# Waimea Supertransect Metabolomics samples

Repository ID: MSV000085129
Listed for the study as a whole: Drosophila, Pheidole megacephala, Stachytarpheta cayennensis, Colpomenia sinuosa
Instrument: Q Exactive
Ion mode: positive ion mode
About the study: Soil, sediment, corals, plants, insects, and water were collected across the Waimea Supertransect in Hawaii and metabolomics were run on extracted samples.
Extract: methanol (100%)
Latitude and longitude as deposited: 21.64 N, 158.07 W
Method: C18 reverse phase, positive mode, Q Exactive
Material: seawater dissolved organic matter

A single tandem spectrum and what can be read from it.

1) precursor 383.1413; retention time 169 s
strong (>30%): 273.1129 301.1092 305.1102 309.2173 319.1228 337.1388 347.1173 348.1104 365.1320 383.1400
Ion formula probably C21H20FN2O4+. (p = 0.58).
Structure candidates for C21H19FN2O4 [M+H]+, most likely first: COc1cc[nH]c1C=C1C(=O)Nc2ccc(F)c(C#CC3(O)CCOCC3)c21: 0.35; not listed: 0.65
Fragment ions: m/z 273.1129 C16H17O4+; m/z 301.1092 C20H15NO2+•; m/z 305.1102 C19H14FN2O+ (loss of C2H6O3); m/z 347.1173 C21H17NO4+•; m/z 365.1320 C21H18FN2O3+ (loss of H2O); m/z 383.1400 C21H20FN2O4+ (precursor)
